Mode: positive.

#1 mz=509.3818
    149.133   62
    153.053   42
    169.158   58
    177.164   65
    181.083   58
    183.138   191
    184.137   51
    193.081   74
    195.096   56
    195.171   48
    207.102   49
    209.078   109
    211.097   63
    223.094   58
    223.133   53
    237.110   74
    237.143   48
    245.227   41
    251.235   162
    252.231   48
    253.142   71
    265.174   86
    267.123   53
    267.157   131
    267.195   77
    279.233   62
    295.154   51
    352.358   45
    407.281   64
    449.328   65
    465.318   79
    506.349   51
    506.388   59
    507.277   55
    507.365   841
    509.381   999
By mass alone: 169.158 C11H21O+, 149.133 C11H17+. RT = 364 s

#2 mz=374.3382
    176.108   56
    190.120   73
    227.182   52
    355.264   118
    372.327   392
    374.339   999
Best ion formula, uncertain: C23H45NNaO+. This ion alone may not settle the call. RT = 363 s

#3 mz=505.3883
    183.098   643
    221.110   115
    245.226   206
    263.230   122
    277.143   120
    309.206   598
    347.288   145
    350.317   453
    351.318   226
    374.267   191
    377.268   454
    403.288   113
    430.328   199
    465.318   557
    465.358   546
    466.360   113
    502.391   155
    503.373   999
Best ion formula, uncertain: C31H53O5+. RT = 375 s

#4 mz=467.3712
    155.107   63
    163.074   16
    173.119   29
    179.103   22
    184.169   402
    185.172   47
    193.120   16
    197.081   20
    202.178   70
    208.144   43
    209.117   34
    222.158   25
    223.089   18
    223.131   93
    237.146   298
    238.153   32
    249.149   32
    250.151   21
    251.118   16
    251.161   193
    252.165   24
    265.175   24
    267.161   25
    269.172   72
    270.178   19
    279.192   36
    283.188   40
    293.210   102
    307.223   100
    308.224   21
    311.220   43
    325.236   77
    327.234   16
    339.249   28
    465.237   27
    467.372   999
Unassigned. RT = 377 s

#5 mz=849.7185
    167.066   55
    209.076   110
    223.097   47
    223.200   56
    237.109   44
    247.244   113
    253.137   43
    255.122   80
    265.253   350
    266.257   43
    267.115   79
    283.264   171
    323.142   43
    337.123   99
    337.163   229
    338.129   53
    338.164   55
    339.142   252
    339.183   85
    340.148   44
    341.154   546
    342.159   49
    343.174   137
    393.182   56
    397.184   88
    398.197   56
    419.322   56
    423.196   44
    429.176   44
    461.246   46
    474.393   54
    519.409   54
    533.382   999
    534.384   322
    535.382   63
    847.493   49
Best ion formula, uncertain: C52H97O8+. RT = 372 s

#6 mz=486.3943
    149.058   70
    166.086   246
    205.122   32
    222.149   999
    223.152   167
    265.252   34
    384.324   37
Likely formula C31H51NO3 ([M+H]+, ion C31H52NO3+). Estimated probability 0.83. RT = 368 s.
Peak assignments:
- 222.149 = C13H20NO2+
- 166.086 = C9H12NO2+
- 149.058 = C9H9O2+

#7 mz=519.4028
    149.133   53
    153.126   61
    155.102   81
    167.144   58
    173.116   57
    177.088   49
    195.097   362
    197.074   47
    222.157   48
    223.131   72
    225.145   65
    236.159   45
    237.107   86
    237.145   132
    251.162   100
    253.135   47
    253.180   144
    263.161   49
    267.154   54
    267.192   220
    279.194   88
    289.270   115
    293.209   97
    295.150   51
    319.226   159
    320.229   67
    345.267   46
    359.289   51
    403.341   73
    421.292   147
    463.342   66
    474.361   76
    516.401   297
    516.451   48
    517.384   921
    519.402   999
Best ion formula, uncertain: C30H56NaO5+. This ion alone may not settle the call. RT = 375 s

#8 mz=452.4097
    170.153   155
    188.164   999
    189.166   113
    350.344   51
Tentatively the lipid Cer 28:2;O2 (C28H53NO3, [M+H]+). Estimated probability 0.61. RT = 371 s.
Peak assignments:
- 188.164 = C10H22NO2+
- 170.153 = C10H20NO+

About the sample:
Mass spectrometer: maXis
Study design: Synthetic mixtures of acyl esters were made by esterification with fatty acids of different chain lengths and analysed by LC-MS/MS to create reference MS/MS spectra. These spectra support reverse metabolomics searches of public data. No biological comparison is designed.
Preparation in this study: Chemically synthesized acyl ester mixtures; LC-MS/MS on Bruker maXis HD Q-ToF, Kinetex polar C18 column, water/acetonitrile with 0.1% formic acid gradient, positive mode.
Material: synthetic acyl ester mixture with fatty acid C18:1
Run type: standard
Method: LC-MS/MS, maXis Q-ToF, positive mode
Dataset: Synthetic mixtures of acyl esters
